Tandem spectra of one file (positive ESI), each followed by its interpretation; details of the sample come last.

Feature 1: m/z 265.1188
strong (>30%): 117.0700 [C9H9+ (loss of C4H8N2O4)] 145.0647 [C10H9O+ (loss of C3H8N2O3)] 173.0596 [C11H9O2+ (loss of C2H8N2O2)] 190.0623 [C11H10O3+•] 205.0858 [C12H13O3+ (loss of CH4N2O)] 217.0857
medium (5-30%): 93.0703 [C7H9+ (loss of C6H8N2O4)] 99.0444 [C5H7O2+ (loss of C8H10N2O2)] 105.0701 [C8H9+ (loss of C5H8N2O4)] 109.0650 [C7H9O+ (loss of C6H8N2O3)] 115.0543 [C9H7+ (loss of C4H10N2O4)] 156.0567 [C11H8O+•] 203.0700 [C12H11O3+ (loss of CH6N2O)] 247.1322
ID: Tentative composition C13H17N2O4+. Estimated probability 0.60. It comes off at 3.5 min.

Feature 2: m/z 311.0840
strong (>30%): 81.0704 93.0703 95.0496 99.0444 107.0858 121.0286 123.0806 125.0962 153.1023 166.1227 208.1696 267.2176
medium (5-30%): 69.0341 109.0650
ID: By mass alone: 107.0858 C8H11+, 93.0703 C7H9+, 81.0704 C6H9+, 69.0341 C4H5O+. It comes off at 3.4 min.

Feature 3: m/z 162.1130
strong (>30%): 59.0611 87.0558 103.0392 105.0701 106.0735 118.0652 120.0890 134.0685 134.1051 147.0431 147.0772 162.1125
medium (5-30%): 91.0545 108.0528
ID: Composition C7H16NO3+; not identified further. This scan alone may not settle the call. It comes off at 3.5 min.

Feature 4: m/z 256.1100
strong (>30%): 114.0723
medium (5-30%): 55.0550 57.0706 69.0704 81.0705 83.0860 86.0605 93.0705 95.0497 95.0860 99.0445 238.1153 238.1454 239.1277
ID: By mass alone: 95.0860 C7H11+, 95.0497 C6H7O+, 93.0705 C7H9+, 86.0605 C4H8NO+, 83.0860 C6H11+, 81.0705 C6H9+, 69.0704 C5H9+, 57.0706 C4H9+, 55.0550 C4H7+. It comes off at 3.5 min.

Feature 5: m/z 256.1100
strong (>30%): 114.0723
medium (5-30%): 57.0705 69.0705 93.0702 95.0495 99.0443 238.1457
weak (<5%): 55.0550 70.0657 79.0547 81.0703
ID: Tentative composition C13H19ClNO2+. This spectrum alone may not be enough to confirm it. Much of the strong signal is not assigned to this ion. It comes off at 3.5 min.

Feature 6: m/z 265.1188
strong (>30%): 117.0700 [C9H9+ (loss of C4H8N2O4)] 145.0647 [C10H9O+ (loss of C3H8N2O3)] 173.0596 [C11H9O2+ (loss of C2H8N2O2)] 190.0623 [C11H10O3+•] 205.0857 [C12H13O3+ (loss of CH4N2O)] 217.0857
medium (5-30%): 93.0702 [C7H9+ (loss of C6H8N2O4)] 99.0443 [C5H7O2+ (loss of C8H10N2O2)] 109.0651 [C7H9O+ (loss of C6H8N2O3)] 115.0544 [C9H7+ (loss of C4H10N2O4)] 156.0569 [C11H8O+•] 203.0703 [C12H11O3+ (loss of CH6N2O)] 205.1213 247.1324
ID: Tentative composition C13H17N2O4+. Estimated probability 0.60. It comes off at 3.5 min.

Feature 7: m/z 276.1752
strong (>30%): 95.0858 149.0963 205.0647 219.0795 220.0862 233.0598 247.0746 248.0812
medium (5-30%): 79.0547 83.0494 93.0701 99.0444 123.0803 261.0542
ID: Tentative composition C20H22N+. This spectrum alone may not be enough to confirm it. It comes off at 3.4 min.

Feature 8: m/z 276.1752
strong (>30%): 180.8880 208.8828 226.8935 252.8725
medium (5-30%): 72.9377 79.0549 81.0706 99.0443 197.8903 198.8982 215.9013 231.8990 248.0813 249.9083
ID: Tentative composition C20H22N+. Much of the strong signal is not assigned to this ion. It comes off at 3.5 min.

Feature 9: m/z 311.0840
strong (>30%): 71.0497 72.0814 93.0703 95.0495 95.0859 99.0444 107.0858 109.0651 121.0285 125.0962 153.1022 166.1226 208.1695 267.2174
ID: By mass alone: 107.0858 C8H11+, 95.0859 C7H11+, 93.0703 C7H9+, 72.0814 C4H10N+, 71.0497 C4H7O+. It comes off at 3.4 min.

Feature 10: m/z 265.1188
strong (>30%): 99.0443 [C5H7O2+ (loss of C8H10N2O2)] 117.0700 [C9H9+ (loss of C4H8N2O4)] 145.0648 [C10H9O+ (loss of C3H8N2O3)] 173.0596 [C11H9O2+ (loss of C2H8N2O2)] 190.0623 [C11H10O3+•] 205.0858 [C12H13O3+ (loss of CH4N2O)] 217.0857 247.1322
medium (5-30%): 93.0703 [C7H9+ (loss of C6H8N2O4)] 95.0495 [C6H7O+ (loss of C7H10N2O3)] 105.0702 [C8H9+ (loss of C5H8N2O4)] 109.0650 [C7H9O+ (loss of C6H8N2O3)] 115.0543 [C9H7+ (loss of C4H10N2O4)] 205.1220
ID: Tentative composition C13H17N2O4+. Estimated probability 0.60. It comes off at 3.5 min.

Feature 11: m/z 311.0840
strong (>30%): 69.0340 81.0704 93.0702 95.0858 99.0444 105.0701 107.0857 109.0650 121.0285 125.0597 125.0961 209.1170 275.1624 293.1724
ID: By mass alone: 107.0857 C8H11+, 105.0701 C8H9+, 95.0858 C7H11+, 93.0702 C7H9+, 81.0704 C6H9+, 69.0340 C4H5O+. It comes off at 3.5 min.

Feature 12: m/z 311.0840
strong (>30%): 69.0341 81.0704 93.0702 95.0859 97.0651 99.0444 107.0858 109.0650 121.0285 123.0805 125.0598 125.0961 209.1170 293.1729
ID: By mass alone: 107.0858 C8H11+, 95.0859 C7H11+, 93.0702 C7H9+, 81.0704 C6H9+, 69.0341 C4H5O+. It comes off at 3.5 min.

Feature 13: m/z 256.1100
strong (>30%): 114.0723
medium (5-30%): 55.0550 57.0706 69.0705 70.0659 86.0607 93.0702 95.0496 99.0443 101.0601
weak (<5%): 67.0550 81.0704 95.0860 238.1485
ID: By mass alone: 93.0702 C7H9+, 86.0607 C4H8NO+, 70.0659 C4H8N+, 69.0705 C5H9+, 57.0706 C4H9+, 55.0550 C4H7+. It comes off at 3.5 min.

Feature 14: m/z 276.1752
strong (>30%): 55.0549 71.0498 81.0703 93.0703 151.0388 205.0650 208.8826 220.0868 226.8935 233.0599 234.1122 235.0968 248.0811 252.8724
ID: Tentative composition C20H22N+. This spectrum alone may not be enough to confirm it. It comes off at 3.5 min.

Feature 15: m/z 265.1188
strong (>30%): 117.0701 [C9H9+ (loss of C4H8N2O4)] 145.0648 [C10H9O+ (loss of C3H8N2O3)] 173.0597 [C11H9O2+ (loss of C2H8N2O2)] 190.0623 [C11H10O3+•] 205.0858 [C12H13O3+ (loss of CH4N2O)] 217.0857
medium (5-30%): 93.0703 [C7H9+ (loss of C6H8N2O4)] 99.0444 [C5H7O2+ (loss of C8H10N2O2)] 109.0651 [C7H9O+ (loss of C6H8N2O3)] 115.0544 [C9H7+ (loss of C4H10N2O4)] 147.0805 [C10H11O+ (loss of C3H6N2O3)] 156.0569 [C11H8O+•] 203.0703 [C12H11O3+ (loss of CH6N2O)] 247.1323
ID: Tentative composition C13H17N2O4+. Estimated probability 0.60. It comes off at 3.4 min.

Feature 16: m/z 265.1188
strong (>30%): 117.0700 [C9H9+ (loss of C4H8N2O4)] 145.0647 [C10H9O+ (loss of C3H8N2O3)] 173.0596 [C11H9O2+ (loss of C2H8N2O2)] 190.0623 [C11H10O3+•] 205.0857 [C12H13O3+ (loss of CH4N2O)] 217.0856
medium (5-30%): 93.0702 [C7H9+ (loss of C6H8N2O4)] 99.0444 [C5H7O2+ (loss of C8H10N2O2)] 105.0701 [C8H9+ (loss of C5H8N2O4)] 109.0650 [C7H9O+ (loss of C6H8N2O3)] 115.0542 [C9H7+ (loss of C4H10N2O4)] 123.0805 [C8H11O+ (loss of C5H6N2O3)] 203.0702 [C12H11O3+ (loss of CH6N2O)] 247.1323
ID: Tentative composition C13H17N2O4+. Estimated probability 0.60. It comes off at 3.5 min.

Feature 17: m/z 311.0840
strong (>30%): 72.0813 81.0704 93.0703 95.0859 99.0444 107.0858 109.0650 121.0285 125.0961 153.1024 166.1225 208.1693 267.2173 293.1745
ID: By mass alone: 107.0858 C8H11+, 95.0859 C7H11+, 93.0703 C7H9+, 81.0704 C6H9+, 72.0813 C4H10N+. It comes off at 3.5 min.

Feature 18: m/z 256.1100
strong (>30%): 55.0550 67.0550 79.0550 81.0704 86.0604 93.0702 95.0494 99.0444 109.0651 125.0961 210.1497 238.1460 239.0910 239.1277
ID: Formula candidates: C13H19ClNO2+ (score 0.15, explains 80%); C14H14N3O2+ (score 0.10, explains 80%). By mass alone: 93.0702 C7H9+, 86.0604 C4H8NO+, 81.0704 C6H9+, 79.0550 C6H7+, 67.0550 C5H7+, 55.0550 C4H7+. It comes off at 3.5 min.

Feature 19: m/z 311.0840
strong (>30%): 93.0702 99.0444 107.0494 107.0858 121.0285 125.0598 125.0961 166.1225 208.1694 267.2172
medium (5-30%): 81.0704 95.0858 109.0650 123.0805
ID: By mass alone: 107.0858 C8H11+, 95.0858 C7H11+, 93.0702 C7H9+, 81.0704 C6H9+. It comes off at 3.5 min.

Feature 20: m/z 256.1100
strong (>30%): 55.0550 [C4H7+] 69.0706 [C5H9+ (loss of C8H10ClNO2)] 79.0547 [C6H7+ (loss of C7H12ClNO2)] 81.0704 [C6H9+ (loss of C7H10ClNO2)] 86.0604 [C4H8NO+ (loss of C9H11ClO)] 93.0704 [C7H9+ (loss of C6H10ClNO2)] 95.0495 [C6H7O+ (loss of C7H12ClNO)] 99.0445 [C5H7O2+ (loss of C8H12ClN)] 101.0601 [C5H9O2+ (loss of C8H10ClN)] 107.0857 [C8H11+ (loss of C5H8ClNO2)] 238.1470 239.0912 239.1282 256.1073 [C13H19ClNO2+ (precursor)]
ID: Tentative composition C13H19ClNO2+. Estimated probability 0.53. It comes off at 3.4 min.

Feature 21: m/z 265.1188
strong (>30%): 117.0700 [C9H9+ (loss of C4H8N2O4)] 145.0647 [C10H9O+ (loss of C3H8N2O3)] 173.0596 [C11H9O2+ (loss of C2H8N2O2)] 190.0624 [C11H10O3+•] 205.0858 [C12H13O3+ (loss of CH4N2O)] 217.0857
medium (5-30%): 93.0702 [C7H9+ (loss of C6H8N2O4)] 99.0444 [C5H7O2+ (loss of C8H10N2O2)] 115.0544 [C9H7+ (loss of C4H10N2O4)] 147.0804 [C10H11O+ (loss of C3H6N2O3)] 155.0601 [C10H7N2+ (loss of C3H10O4)] 156.0569 [C11H8O+•] 203.0701 [C12H11O3+ (loss of CH6N2O)] 235.0963
ID: Ion C13H17N2O4+, likely [M+H]+ of C13H16N2O4; structure open. Estimated probability 0.76. It comes off at 3.4 min.

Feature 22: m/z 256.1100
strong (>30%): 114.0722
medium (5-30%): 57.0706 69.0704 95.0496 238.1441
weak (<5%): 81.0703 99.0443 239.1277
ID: By mass alone: 69.0704 C5H9+, 57.0706 C4H9+. It comes off at 3.5 min.

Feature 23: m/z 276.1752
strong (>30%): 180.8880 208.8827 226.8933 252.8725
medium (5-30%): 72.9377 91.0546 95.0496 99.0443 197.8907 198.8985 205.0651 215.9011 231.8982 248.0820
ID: Tentative composition C20H22N+. Much of the strong signal is not assigned to this ion. It comes off at 3.5 min.

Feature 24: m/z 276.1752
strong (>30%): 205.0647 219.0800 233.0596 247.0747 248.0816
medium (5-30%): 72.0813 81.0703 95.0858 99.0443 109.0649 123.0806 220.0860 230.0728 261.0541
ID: By mass alone: 95.0858 C7H11+, 81.0703 C6H9+, 72.0813 C4H10N+. It comes off at 3.4 min.

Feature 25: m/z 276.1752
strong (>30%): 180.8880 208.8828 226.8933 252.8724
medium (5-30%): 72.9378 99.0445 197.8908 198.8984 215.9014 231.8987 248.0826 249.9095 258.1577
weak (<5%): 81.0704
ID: Tentative composition C20H22N+. Much of the strong signal is not assigned to this ion. It comes off at 3.5 min.

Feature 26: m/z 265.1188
strong (>30%): 117.0700 [C9H9+ (loss of C4H8N2O4)] 145.0647 [C10H9O+ (loss of C3H8N2O3)] 173.0596 [C11H9O2+ (loss of C2H8N2O2)] 190.0622 [C11H10O3+•] 205.0857 [C12H13O3+ (loss of CH4N2O)] 217.0856
medium (5-30%): 93.0703 [C7H9+ (loss of C6H8N2O4)] 99.0443 [C5H7O2+ (loss of C8H10N2O2)] 109.0649 [C7H9O+ (loss of C6H8N2O3)] 115.0543 [C9H7+ (loss of C4H10N2O4)] 156.0568 [C11H8O+•] 203.0703 [C12H11O3+ (loss of CH6N2O)] 205.1215 247.1323
ID: Tentative composition C13H17N2O4+. Estimated probability 0.60. It comes off at 3.5 min.

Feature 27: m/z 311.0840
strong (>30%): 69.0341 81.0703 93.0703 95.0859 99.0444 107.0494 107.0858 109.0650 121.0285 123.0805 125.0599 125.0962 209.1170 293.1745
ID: Formula candidates: C18H16O3P+ (score 0.41, explains 86%); C19H16ClO2+ (score 0.39, explains 86%). By mass alone: 107.0858 C8H11+, 95.0859 C7H11+, 93.0703 C7H9+, 81.0703 C6H9+, 69.0341 C4H5O+. It comes off at 3.5 min.

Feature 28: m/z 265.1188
strong (>30%): 93.0702 [C7H9+ (loss of C6H8N2O4)] 99.0444 [C5H7O2+ (loss of C8H10N2O2)] 117.0700 [C9H9+ (loss of C4H8N2O4)] 145.0648 [C10H9O+ (loss of C3H8N2O3)] 173.0596 [C11H9O2+ (loss of C2H8N2O2)] 190.0623 [C11H10O3+•] 205.0858 [C12H13O3+ (loss of CH4N2O)] 217.0857 247.1325
medium (5-30%): 95.0859 [C7H11+ (loss of C6H6N2O4)] 105.0701 [C8H9+ (loss of C5H8N2O4)] 109.0650 [C7H9O+ (loss of C6H8N2O3)] 119.0857 [C9H11+ (loss of C4H6N2O4)] 205.1216
ID: Tentative composition C13H17N2O4+. Estimated probability 0.60. It comes off at 3.5 min.

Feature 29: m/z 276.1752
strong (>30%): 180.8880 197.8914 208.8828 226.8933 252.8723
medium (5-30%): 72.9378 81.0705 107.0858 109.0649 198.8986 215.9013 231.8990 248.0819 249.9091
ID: Tentative composition C20H22N+. Much of the strong signal is not assigned to this ion. It comes off at 3.4 min.

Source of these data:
Source given for the study: chemicals
Instrument: Q Exactive Plus
Dose: 0.000001 uM
Time: 45 min
Material: hydroxybupropion
Setting: Metal surface
Dataset: Swabbing Project Massive Documents data
Keywords: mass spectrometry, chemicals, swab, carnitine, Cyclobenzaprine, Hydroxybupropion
